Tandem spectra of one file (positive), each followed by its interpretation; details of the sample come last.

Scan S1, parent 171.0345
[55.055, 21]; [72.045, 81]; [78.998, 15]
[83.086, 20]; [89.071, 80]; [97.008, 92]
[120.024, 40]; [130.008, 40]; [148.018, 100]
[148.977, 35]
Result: No annotation. Elutes at 4.9 min.

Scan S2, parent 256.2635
[57.071, 11] <C4H9+>; [81.070, 3] <C6H9+>; [88.076, 11] <C4H10NO+>
[89.060, 3]; [102.092, 8] <C5H12NO+>; [123.117, 3] <C9H15+>
[193.139, 5]; [195.123, 5]; [202.107, 3]
[256.263, 100] <C16H34NO+ precursor>
Result: [M+H]+ of C16H33NO; a weak lead is Palmitamide, CCCCCCCCCCCCCCCC(N)=O or something close to it. Estimated probability 0.58. Elutes at 4.9 min.
Structure candidates for C16H33NO [M+H]+, most likely first: Palmitamide, CCCCCCCCCCCCCCCC(N)=O, p=0.23 | other, p=0.77

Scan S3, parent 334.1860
[60.082, 12] <C3H10N+>; [67.055, 6] <C5H7+>; [81.071, 4] <C6H9+>
[85.029, 64] <C4H5O2+>; [109.065, 10] <C7H9O+>; [113.060, 5] <C6H9O2+>
[137.060, 24] <C8H9O2+>; [173.081, 5] <C8H13O4+>; [202.070, 6]
[334.186, 100] <C15H28NO7+ precursor>
Result: A weak lead: CAR 8:1;O3, C15H27NO7, [M+H]+. Estimated probability 0.65. Elutes at 4.9 min.

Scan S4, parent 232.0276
[85.029, 41] <C4H5O2+>; [110.060, 40] <C6H8NO+>; [152.071, 100] <C8H10NO2+ (SO3 lost)>
[173.081, 5]; [232.027, 21] <C8H10NO5S+ precursor>
Result: [M+H]+ of C8H9NO5S, probably Paracetamol sulfate, CC(=O)Nc1ccc(OS(=O)(=O)O)cc1. Class: Organic sulfuric acids and derivatives. Estimated probability 0.80. Elutes at 4.9 min.
Structure candidates for C8H9NO5S [M+H]+, most likely first: Paracetamol sulfate, CC(=O)Nc1ccc(OS(=O)(=O)O)cc1, p=0.80 | other, p=0.20

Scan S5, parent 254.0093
[60.045, 6] <C2H6NO+>; [81.070, 4] <C6H9+>; [88.040, 23] <C3H6NO2+>
[95.086, 4]; [120.978, 8]; [134.045, 9] <C4H8NO4+>
[174.052, 100] <C8H9NNaO2+ (SO3 lost)>; [254.009, 47] <C8H9NNaO5S+ precursor>
Result: [M+Na]+ of C8H9NO5S, probably Paracetamol sulfate, CC(=O)Nc1ccc(OS(=O)(=O)O)cc1. Class: Organic sulfuric acids and derivatives. Estimated probability 0.84. Elutes at 4.9 min.
Structure candidates for C8H9NO5S [M+Na]+, most likely first: Paracetamol sulfate, CC(=O)Nc1ccc(OS(=O)(=O)O)cc1, p=0.84 | other, p=0.16

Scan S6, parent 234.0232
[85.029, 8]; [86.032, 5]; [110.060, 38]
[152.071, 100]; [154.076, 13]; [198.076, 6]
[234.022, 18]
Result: No confident match or formula. Elutes at 4.9 min.

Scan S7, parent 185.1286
[98.060, 14] <C5H8NO+ (C4H9NO lost)>; [100.076, 7] <C5H10NO+ (C4H7NO lost)>; [125.107, 22] <C7H13N2+ (C2H4O2 lost)>
[126.091, 100] <C7H12NO+ (C2H5NO lost)>; [143.118, 13] <C7H15N2O+ (C2H2O lost)>; [185.128, 22] <C9H17N2O2+ precursor>
Result: [M+H]+ of C9H16N2O2; a weak lead is N-[3-(2-oxopyrrolidin-1-yl)propyl]acetamide, CC(=O)NCCCN1CCCC1=O or something close to it. Class: Pyrrolidines. Estimated probability 0.52. Elutes at 5.0 min.
Structure candidates for C9H16N2O2 [M+H]+, most likely first: N-[3-(2-oxopyrrolidin-1-yl)propyl]acetamide, CC(=O)NCCCN1CCCC1=O, p=0.45 | other, p=0.55

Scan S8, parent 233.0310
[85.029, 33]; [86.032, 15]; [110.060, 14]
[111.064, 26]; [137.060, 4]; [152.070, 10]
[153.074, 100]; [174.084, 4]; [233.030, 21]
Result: Ion formula C8H10NO5S+; adduct and structure open. What was isolated is the M+1 isotope of that ion. Elutes at 5.0 min.

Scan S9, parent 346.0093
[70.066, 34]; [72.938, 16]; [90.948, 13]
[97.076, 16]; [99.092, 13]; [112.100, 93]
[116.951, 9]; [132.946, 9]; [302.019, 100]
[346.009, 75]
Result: Probably not a sample metabolite as such: iron adduct ion, FeC10H14N2O8+. Estimated probability 0.67. Elutes at 5.0 min.

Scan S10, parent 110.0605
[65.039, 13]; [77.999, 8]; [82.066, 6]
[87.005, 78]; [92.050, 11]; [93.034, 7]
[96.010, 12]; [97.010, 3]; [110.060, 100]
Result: Ion formula C6H8NO+; adduct and structure open. May be an in-source fragment. Elutes at 5.0 min.

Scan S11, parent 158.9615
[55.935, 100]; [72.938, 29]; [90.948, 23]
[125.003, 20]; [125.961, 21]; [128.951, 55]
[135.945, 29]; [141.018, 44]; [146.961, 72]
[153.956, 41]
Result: Probably not a sample metabolite as such: iron adduct ion, FeC3H5NO3+. Estimated probability 0.97. Elutes at 5.0 min.

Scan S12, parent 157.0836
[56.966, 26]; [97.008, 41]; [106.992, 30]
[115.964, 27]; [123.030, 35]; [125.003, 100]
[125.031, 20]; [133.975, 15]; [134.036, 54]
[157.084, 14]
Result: Best ion formula, uncertain: C6H14NaO3+. A better scan would help confirm this. Much of the strong signal is not assigned to this ion. Elutes at 5.0 min.

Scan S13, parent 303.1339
[84.081, 5] <C5H10N+>; [110.060, 18] <C6H8NO+>; [130.065, 13] <C9H8N+>
[131.073, 6]; [152.071, 100] <C8H10NO2+>
Result: Best ion formula, uncertain: C16H19N2O4+. Estimated probability 0.80. Elutes at 5.0 min.

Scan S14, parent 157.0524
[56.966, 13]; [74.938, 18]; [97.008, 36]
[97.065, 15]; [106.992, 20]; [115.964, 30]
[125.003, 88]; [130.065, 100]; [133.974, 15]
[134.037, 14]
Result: No confident match or formula. Elutes at 5.0 min.

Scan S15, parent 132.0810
[69.071, 1]; [86.097, 17]; [91.055, 1] <C7H7+ (C2H3N lost)>
[105.070, 3] <C8H9+ (HCN lost)>; [115.054, 5] <C9H7+ (NH3 lost)>; [117.058, 17] <C8H7N+•>
[130.065, 2]; [132.081, 100] <C9H10N+ precursor>
Result: Ion formula C9H10N+; adduct and structure open. Class: Indoles and derivatives. Estimated probability 1.00. Elutes at 5.0 min.

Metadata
Sample origin: Homo sapiens
Study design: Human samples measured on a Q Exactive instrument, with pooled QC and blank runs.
Method: Q Exactive
Dataset: data grenoble-08-06-2020-blabla
